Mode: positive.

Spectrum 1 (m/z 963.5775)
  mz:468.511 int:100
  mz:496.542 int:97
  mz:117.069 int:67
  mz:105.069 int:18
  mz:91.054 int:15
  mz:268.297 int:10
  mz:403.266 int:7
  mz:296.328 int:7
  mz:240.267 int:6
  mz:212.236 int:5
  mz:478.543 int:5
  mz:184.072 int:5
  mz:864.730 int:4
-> Fragments with one fitting formula: 117.069 C9H9+, 105.069 C8H9+, 91.054 C7H7+. Elutes at 65.0 min.

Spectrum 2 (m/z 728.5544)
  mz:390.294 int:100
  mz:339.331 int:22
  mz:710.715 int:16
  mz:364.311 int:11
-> The ion is C41H79NO7P+. A better scan would help confirm this. Elutes at 65.0 min.

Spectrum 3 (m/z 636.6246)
  mz:636.622 int:100 precursor
  mz:283.262 int:20 C18H35O2+
  mz:284.293 int:19 C18H38NO+
  mz:309.277 int:18 C20H37O2+
  mz:618.612 int:16 C41H80NO2+ (H2O lost)
  mz:281.246 int:15 C18H33O2+
  mz:266.283 int:11 C18H36N+
  mz:264.266 int:7 C18H34N+
  mz:337.308 int:6 C22H41O2+
  mz:95.085 int:5 C7H11+
  mz:109.100 int:4 C8H13+
  mz:300.286 int:3
  mz:370.363 int:3
  mz:282.275 int:3
  mz:352.386 int:3
  mz:184.073 int:3
  mz:300.323 int:3 C19H42NO+
  mz:292.923 int:2
  mz:260.207 int:2
  mz:138.923 int:2
  mz:606.582 int:2 C39H76NO3+ (C2H6 lost)
  mz:341.710 int:2
-> A weak lead: Cer 41:1;O2, C41H81NO3, [M+H]+. Confidence 0.54. Elutes at 65.1 min.

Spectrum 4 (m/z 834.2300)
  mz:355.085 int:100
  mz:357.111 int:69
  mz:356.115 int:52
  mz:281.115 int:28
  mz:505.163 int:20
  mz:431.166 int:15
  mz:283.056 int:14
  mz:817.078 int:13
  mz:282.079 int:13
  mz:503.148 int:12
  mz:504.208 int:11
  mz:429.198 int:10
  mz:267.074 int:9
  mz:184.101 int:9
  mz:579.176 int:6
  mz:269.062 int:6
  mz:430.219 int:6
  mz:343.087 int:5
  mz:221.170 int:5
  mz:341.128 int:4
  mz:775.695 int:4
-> Reads as siloxane background ion. A better scan would help confirm this. Confidence 0.93. Elutes at 65.2 min.

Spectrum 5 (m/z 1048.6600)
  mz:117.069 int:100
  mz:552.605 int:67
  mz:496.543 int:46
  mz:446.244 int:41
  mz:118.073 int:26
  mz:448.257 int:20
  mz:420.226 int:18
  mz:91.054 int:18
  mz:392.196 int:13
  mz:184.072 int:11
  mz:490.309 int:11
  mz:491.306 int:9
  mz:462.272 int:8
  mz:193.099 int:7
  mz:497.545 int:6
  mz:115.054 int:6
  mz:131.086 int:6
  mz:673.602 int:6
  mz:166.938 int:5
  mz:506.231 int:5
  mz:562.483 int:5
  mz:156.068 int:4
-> Fragments with one fitting formula: 131.086 C10H11+, 117.069 C9H9+, 115.054 C9H7+, 91.054 C7H7+. Commonly read as 91.054 (benzyl or tropylium), though other structures fit. Elutes at 65.3 min.

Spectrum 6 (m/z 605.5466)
  mz:95.085 int:100 C7H11+
  mz:256.262 int:91
  mz:109.101 int:69 C8H13+
  mz:264.267 int:55
  mz:97.101 int:52 C7H13+
  mz:257.265 int:40
  mz:121.100 int:39 C9H13+
  mz:265.270 int:35
  mz:135.116 int:34 C10H15+
  mz:123.116 int:32 C9H15+
  mz:111.116 int:21 C8H15+
  mz:93.069 int:20 C7H9+
  mz:107.085 int:17 C8H11+
  mz:149.132 int:16 C11H17+
  mz:137.131 int:11 C10H17+
  mz:310.309 int:10
  mz:282.278 int:9
  mz:252.268 int:8
  mz:284.293 int:7
  mz:283.281 int:6
  mz:163.146 int:6 C12H19+
  mz:247.241 int:6 C18H31+
-> Likely formula C39H74O5 ([M+H-H2O]+, ion C39H73O4+). Confidence 0.86. Elutes at 65.3 min.

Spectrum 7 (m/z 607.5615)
  mz:607.562 int:100 precursor
  mz:95.085 int:35 C7H11+
  mz:109.101 int:26 C8H13+
  mz:97.101 int:20 C7H13+
  mz:267.267 int:16 C18H35O+
  mz:123.116 int:16 C9H15+
  mz:111.116 int:12 C8H15+
  mz:137.132 int:8 C10H17+
  mz:249.256 int:4 C18H33+
  mz:495.263 int:3
  mz:151.147 int:3 C11H19+
  mz:125.132 int:3 C9H17+
  mz:165.163 int:2 C12H21+
-> The ion is C39H75O4+. Class: Glycerolipids. Confidence 1.00. Elutes at 65.4 min.

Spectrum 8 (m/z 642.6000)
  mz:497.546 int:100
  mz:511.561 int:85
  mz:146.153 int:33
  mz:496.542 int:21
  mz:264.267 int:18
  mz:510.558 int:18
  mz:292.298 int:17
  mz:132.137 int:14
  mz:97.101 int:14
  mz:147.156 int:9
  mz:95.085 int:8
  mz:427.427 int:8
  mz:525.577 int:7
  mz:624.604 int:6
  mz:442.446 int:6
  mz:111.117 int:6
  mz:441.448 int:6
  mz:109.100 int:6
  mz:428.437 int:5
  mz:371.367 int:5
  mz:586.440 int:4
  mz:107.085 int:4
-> Best ion formula, uncertain: C39H80NO5+. Elutes at 65.5 min.

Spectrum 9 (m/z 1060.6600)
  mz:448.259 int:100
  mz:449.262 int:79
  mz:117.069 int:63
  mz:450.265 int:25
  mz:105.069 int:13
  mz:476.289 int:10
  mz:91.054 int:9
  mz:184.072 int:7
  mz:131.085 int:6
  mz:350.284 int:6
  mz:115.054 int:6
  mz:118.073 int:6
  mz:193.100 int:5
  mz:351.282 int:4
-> Fragments with one fitting formula: 131.085 C10H11+, 117.069 C9H9+, 115.054 C9H7+, 105.069 C8H9+, 91.054 C7H7+. Elutes at 65.6 min.

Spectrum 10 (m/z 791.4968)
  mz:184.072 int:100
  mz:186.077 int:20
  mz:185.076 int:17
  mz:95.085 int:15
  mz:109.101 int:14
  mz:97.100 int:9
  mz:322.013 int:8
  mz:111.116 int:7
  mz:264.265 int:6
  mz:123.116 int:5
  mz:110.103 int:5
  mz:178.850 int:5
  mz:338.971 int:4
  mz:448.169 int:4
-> Fragments with one fitting formula: 123.116 C9H15+, 111.116 C8H15+, 109.101 C8H13+, 97.100 C7H13+, 95.085 C7H11+. Elutes at 65.7 min.

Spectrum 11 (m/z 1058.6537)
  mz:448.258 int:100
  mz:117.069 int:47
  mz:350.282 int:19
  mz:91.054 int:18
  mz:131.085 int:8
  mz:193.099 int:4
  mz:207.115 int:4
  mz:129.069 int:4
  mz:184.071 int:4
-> Fragments with one fitting formula: 131.085 C10H11+, 117.069 C9H9+, 91.054 C7H7+. Commonly read as 91.054 (benzyl or tropylium), though other structures fit. Elutes at 65.8 min.

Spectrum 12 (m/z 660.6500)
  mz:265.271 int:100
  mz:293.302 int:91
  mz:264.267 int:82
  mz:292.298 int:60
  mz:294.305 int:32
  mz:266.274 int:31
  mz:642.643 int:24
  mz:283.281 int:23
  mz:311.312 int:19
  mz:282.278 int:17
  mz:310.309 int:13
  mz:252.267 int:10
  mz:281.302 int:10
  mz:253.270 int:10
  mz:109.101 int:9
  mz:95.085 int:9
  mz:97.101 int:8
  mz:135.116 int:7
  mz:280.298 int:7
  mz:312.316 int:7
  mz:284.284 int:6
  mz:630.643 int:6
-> Fragments with one fitting formula: 135.116 C10H15+, 109.101 C8H13+, 97.101 C7H13+, 95.085 C7H11+. Elutes at 65.9 min.

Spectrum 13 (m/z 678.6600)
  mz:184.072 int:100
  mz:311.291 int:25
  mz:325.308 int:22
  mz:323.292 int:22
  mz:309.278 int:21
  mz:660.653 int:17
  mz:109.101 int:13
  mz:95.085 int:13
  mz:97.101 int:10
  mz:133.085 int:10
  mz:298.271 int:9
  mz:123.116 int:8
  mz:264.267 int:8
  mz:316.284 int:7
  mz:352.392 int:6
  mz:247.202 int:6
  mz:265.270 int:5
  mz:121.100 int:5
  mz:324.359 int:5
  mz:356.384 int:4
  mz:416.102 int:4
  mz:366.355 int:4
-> Fragments with one fitting formula: 123.116 C9H15+, 121.100 C9H13+, 109.101 C8H13+, 97.101 C7H13+, 95.085 C7H11+. Elutes at 65.9 min.

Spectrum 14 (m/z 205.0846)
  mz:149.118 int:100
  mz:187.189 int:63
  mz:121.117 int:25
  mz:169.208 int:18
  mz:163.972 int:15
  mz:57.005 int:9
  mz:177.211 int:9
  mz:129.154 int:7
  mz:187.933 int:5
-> Best ion formula, uncertain: C12H13O3+. A better scan would help confirm this. Some main peaks are unassigned, so the spectrum may be mixed. Elutes at 66.0 min.

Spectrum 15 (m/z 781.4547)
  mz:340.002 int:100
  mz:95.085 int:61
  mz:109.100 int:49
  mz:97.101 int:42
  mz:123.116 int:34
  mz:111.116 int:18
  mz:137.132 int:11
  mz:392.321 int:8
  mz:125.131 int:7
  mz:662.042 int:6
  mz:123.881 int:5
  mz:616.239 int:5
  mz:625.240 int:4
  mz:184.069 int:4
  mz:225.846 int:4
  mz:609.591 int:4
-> Fragments with one fitting formula: 137.132 C10H17+, 125.131 C9H17+, 123.116 C9H15+, 111.116 C8H15+, 109.100 C8H13+, 97.101 C7H13+, 95.085 C7H11+. Elutes at 66.1 min.

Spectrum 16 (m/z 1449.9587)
  mz:274.968 int:100 C3H10NaO9P2+
  mz:256.957 int:18 C3H8NaO8P2+
  mz:95.085 int:14 C7H11+
  mz:176.991 int:10 C3H7NaO5P+
  mz:109.101 int:9 C8H13+
  mz:575.501 int:8
  mz:135.116 int:8 C10H15+
  mz:121.100 int:8 C9H13+
  mz:601.515 int:7
  mz:576.503 int:7
  mz:195.002 int:6 C3H9NaO6P+
  mz:602.516 int:5
  mz:97.101 int:5 C7H13+
  mz:93.069 int:5 C7H9+
  mz:275.971 int:4
  mz:265.251 int:4 C18H33O+
-> Best ion formula, uncertain: C79H144NaO17P2+. Confidence 0.64. Elutes at 66.1 min.

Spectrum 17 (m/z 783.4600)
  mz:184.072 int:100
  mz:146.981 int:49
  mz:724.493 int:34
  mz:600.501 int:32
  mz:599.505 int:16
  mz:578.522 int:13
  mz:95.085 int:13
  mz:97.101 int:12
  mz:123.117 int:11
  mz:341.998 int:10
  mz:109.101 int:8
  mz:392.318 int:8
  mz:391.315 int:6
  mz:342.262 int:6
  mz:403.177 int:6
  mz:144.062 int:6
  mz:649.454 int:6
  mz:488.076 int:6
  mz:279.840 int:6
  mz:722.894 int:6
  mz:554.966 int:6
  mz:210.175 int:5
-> Fragments with one fitting formula: 123.117 C9H15+, 109.101 C8H13+, 97.101 C7H13+, 95.085 C7H11+. Elutes at 66.1 min.

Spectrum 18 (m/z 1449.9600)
  mz:274.968 int:100 C3H10NaO9P2+
  mz:575.500 int:42
  mz:601.515 int:38
  mz:256.957 int:12 C3H8NaO8P2+
  mz:603.531 int:10
  mz:573.486 int:9
  mz:95.085 int:5 C7H11+
  mz:265.251 int:5 C18H33O+
  mz:547.468 int:4
-> Best ion formula, uncertain: C79H144NaO17P2+. Confidence 0.64. Elutes at 66.2 min.

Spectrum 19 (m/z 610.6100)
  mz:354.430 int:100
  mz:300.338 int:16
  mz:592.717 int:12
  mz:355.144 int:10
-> The ion is C39H80NO3+. A better scan would help confirm this. Elutes at 66.3 min.

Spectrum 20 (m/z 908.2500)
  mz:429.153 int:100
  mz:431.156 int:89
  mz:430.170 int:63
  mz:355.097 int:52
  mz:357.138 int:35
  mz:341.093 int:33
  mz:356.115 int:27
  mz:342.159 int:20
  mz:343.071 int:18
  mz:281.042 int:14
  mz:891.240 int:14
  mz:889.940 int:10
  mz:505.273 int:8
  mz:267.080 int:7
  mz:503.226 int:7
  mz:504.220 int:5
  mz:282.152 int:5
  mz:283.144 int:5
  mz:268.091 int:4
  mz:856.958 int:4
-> Reads as siloxane background ion. A better scan would help confirm this. Confidence 0.93. Elutes at 66.4 min.

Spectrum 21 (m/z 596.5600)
  mz:340.356 int:100 C22H46NO+
  mz:283.262 int:60 C18H35O2+
  mz:268.270 int:56
  mz:296.303 int:55
  mz:267.267 int:45 C18H35O+
  mz:324.338 int:32
  mz:295.298 int:31 C20H39O+
  mz:312.325 int:30 C20H42NO+
  mz:240.238 int:26
  mz:297.304 int:24
  mz:311.292 int:20 C20H39O2+
  mz:578.626 int:20
  mz:239.235 int:19 C16H31O+
  mz:300.324 int:16 C19H42NO+
  mz:269.273 int:16
  mz:268.298 int:15 C18H38N+
  mz:328.356 int:14 C21H46NO+
  mz:577.648 int:14
  mz:241.242 int:14
  mz:95.085 int:13 C7H11+
  mz:109.101 int:12 C8H13+
  mz:352.391 int:12 C24H50N+
-> Best ion formula, uncertain: C37H74NO4+. Confidence 0.65. Elutes at 66.5 min.

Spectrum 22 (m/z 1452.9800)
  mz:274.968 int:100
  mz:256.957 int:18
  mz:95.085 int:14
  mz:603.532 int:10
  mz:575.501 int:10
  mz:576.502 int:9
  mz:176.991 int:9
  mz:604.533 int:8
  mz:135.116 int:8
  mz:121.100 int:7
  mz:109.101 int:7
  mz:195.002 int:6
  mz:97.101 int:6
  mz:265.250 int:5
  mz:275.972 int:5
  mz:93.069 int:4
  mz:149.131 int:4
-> Best ion formula, uncertain: C79H146NaO17P2+. The selected precursor is its M+1 isotope peak. Confidence 0.72. Elutes at 66.6 min.

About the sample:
Organism or sample type: Homo sapiens
Acquired on: LTQ Orbitrap Velos
Sample metadata: material: primary human airway epithelial cells; extract: MPLEx chloroform/methanol, lipid phase; method: lipidomics, positive mode, LC-MS/MS, LTQ Orbitrap Velos; time: 48 h; treatment: icMERS-CoV infection
Project: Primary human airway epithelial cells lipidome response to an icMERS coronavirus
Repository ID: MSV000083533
